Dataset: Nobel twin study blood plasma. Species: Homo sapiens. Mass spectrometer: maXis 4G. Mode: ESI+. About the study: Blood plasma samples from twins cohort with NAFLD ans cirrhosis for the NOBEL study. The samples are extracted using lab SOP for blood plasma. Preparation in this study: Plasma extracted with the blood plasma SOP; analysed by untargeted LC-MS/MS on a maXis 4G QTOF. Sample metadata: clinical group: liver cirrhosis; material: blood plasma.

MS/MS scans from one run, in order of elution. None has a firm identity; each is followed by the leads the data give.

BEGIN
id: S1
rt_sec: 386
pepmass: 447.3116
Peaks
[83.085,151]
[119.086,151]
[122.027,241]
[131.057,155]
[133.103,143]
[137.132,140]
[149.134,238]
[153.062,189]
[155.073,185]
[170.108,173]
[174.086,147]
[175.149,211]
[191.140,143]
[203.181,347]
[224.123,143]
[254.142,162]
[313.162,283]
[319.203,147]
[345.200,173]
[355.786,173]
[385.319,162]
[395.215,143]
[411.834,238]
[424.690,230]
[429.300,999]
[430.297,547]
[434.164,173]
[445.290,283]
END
Ion formula C27H43O5+; adduct and structure open. Much of the strong signal is not assigned to this ion.

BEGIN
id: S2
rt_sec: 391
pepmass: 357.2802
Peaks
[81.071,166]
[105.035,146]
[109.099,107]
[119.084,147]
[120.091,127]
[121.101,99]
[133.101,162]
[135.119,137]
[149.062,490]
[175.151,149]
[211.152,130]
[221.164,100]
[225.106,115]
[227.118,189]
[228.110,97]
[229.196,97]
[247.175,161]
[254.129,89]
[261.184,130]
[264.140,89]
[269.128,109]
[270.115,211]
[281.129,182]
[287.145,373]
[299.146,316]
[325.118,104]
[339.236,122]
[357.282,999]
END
Small ions: 133.101 C10H13+, 121.101 C9H13+, 81.071 C6H9+. No formula scored well. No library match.

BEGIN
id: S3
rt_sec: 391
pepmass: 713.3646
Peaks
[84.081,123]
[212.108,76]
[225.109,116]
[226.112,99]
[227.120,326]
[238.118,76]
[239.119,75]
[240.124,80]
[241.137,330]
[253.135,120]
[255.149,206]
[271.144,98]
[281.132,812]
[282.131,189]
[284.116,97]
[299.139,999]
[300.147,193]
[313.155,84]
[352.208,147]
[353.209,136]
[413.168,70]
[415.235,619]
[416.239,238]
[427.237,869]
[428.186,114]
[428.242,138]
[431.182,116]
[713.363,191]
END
Ion formula probably C39H49N6O7+. Confidence 0.54.
Assigned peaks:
84.081 C5H10N+
212.108 C14H14NO+
225.109 C7H17N2O6+
227.120 C14H15N2O+
239.119 C15H15N2O+
240.124 C12H18NO4+
253.135 C16H17N2O+
255.149 C16H19N2O+
282.131 C9H20N3O7+
299.139 C17H19N2O3+
415.235 C22H31N4O4+
427.237 C23H31N4O4+
713.363 C39H49N6O7+ precursor

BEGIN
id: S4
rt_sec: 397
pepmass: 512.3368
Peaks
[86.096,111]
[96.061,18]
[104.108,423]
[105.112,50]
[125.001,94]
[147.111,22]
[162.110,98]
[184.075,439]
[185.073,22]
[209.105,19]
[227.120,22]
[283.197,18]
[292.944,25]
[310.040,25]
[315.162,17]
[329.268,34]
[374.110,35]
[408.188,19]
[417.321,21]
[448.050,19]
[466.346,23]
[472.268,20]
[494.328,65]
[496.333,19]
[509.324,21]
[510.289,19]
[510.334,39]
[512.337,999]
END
A weak lead: LPC 16:0;O, C24H50NO8P, [M+H]+. Confidence 0.93.
Assigned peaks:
86.096 C5H12N+
104.108 C5H14NO+
125.001 C2H6O4P+
184.075 C12H10NO+
329.268 C19H37O4+
494.328 C24H49NO7P+ loss of H2O

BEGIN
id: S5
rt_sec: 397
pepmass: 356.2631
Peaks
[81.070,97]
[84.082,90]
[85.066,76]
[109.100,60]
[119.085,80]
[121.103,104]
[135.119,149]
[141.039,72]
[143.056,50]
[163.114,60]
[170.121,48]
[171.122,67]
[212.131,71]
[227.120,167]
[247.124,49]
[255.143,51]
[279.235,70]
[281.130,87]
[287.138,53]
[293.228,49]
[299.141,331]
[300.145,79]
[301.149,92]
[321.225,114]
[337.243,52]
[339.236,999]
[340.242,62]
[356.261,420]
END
Ion formula probably C20H38NO2S+. This scan alone may not settle the call. Confidence 0.78.
Assigned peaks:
81.070 C6H9+
84.082 C5H10N+
85.066 C5H9O+
171.122 C10H19S+
255.143 C14H23O2S+
279.235 C18H31O2+ loss of C2H7NS
321.225 C20H33OS+ loss of H2O + NH3
339.236 C20H35O2S+ loss of NH3
356.261 C20H38NO2S+ precursor

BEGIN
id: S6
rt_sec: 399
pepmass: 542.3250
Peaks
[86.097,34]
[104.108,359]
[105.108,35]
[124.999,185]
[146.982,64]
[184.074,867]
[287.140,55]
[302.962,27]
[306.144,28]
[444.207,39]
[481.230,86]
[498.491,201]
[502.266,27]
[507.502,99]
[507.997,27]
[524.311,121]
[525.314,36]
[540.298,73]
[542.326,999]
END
A weak lead: LPC 20:5, C28H48NO7P, [M+H]+. This scan alone may not settle the call. Confidence 0.60.
Assigned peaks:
104.108 C5H14NO+
184.074 C5H15NO4P+
542.326 C28H49NO7P+ precursor

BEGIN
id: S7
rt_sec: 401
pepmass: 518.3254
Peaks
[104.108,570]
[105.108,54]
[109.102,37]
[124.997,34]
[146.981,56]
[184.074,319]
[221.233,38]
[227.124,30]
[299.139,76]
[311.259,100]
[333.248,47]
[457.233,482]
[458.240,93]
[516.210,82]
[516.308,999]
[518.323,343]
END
Likely formula C26H48NO7P ([M+H]+, ion C26H49NO7P+).

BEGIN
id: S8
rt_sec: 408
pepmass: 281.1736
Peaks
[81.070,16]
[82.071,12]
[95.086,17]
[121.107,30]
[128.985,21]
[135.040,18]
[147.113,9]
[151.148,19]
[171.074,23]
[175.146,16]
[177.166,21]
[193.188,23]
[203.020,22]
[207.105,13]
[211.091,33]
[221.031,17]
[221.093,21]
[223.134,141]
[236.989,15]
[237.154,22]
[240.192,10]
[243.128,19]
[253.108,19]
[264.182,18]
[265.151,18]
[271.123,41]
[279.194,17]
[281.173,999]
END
Ion formula probably C14H26NaO4+. This scan alone may not settle the call.

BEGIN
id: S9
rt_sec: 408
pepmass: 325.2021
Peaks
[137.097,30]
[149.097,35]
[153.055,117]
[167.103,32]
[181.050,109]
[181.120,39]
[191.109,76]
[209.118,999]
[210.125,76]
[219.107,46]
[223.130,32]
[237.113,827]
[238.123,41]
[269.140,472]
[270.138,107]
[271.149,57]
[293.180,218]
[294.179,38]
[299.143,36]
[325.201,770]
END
Likely formula C18H28O5 ([M+H]+, ion C18H29O5+). Confidence 0.81.
Assigned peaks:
153.055 C8H9O3+
181.050 C9H9O4+
191.109 C12H15O2+
209.118 C12H17O3+
237.113 C13H17O4+ loss of C5H12O
269.140 C14H21O5+ loss of C4H8
325.201 C18H29O5+ precursor

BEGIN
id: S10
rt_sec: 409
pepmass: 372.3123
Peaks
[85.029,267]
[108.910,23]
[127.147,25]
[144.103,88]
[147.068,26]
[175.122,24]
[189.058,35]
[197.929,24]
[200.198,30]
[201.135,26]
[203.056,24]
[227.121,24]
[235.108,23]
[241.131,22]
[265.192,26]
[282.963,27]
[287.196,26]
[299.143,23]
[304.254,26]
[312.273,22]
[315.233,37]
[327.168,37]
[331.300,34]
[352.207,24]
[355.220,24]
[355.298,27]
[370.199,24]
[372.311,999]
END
Ion formula probably C21H42NO4+. Confidence 0.75.
Assigned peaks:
85.029 C4H5O2+
144.103 C7H14NO2+
372.311 C21H42NO4+ precursor

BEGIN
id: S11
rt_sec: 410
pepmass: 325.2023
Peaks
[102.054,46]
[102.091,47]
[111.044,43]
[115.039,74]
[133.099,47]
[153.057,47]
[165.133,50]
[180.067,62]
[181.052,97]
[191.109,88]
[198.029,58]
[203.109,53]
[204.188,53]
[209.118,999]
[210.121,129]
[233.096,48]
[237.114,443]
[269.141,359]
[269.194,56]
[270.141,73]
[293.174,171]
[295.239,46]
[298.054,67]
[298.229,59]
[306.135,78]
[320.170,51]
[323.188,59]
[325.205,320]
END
Likely formula C18H28O5 ([M+H]+, ion C18H29O5+). This scan alone may not settle the call. Confidence 0.78.
Assigned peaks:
111.044 C6H7O2+
115.039 C5H7O3+
181.052 C9H9O4+
209.118 C12H17O3+
237.114 C13H17O4+ loss of C5H12O
269.141 C14H21O5+ loss of C4H8
293.174 C17H25O4+ loss of CH4O
325.205 C18H29O5+ precursor

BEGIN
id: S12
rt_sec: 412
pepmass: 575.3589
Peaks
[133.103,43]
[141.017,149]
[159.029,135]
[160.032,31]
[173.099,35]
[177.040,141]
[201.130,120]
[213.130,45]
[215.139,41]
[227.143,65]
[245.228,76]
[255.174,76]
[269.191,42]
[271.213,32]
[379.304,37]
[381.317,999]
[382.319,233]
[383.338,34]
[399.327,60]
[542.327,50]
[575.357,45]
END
Ion formula probably C33H51O8+. Confidence 0.87.
Assigned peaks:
133.103 C10H13+
159.029 C6H7O5+
177.040 C6H9O6+
227.143 C16H19O+
245.228 C18H29+
255.174 C18H23O+
269.191 C19H25O+
381.317 C27H41O+
399.327 C27H43O2+
575.357 C33H51O8+ precursor

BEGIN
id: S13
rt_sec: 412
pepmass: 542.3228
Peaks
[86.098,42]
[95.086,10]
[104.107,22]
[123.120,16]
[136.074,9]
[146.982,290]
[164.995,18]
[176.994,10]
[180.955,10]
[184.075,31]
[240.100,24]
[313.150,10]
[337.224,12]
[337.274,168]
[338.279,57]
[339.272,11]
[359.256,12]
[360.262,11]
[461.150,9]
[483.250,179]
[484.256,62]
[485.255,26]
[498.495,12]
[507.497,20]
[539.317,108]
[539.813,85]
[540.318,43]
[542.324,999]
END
Likely formula C26H50NO7P ([M+Na]+, ion C26H50NNaO7P+). Class: Glycerophospholipids. Confidence 0.95.
Assigned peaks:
104.107 C5H14NO+
146.982 C2H5NaO4P+
359.256 C21H36NaO3+
483.250 C23H41NaO7P+ loss of C3H9N

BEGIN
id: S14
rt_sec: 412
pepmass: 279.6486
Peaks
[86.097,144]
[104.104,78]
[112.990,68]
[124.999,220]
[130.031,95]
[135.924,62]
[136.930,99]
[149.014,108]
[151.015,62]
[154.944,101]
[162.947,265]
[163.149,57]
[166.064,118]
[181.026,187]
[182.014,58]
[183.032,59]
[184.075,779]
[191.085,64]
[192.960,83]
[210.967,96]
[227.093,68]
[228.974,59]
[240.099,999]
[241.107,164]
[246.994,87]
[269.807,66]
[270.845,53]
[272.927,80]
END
No formula scored well. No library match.

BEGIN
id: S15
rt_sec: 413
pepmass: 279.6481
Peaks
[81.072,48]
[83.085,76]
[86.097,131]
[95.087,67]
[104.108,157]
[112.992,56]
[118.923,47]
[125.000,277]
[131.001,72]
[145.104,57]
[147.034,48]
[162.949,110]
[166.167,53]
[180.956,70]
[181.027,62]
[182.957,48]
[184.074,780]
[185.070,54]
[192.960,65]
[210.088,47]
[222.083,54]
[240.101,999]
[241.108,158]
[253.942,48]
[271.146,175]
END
No formula scored well. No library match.
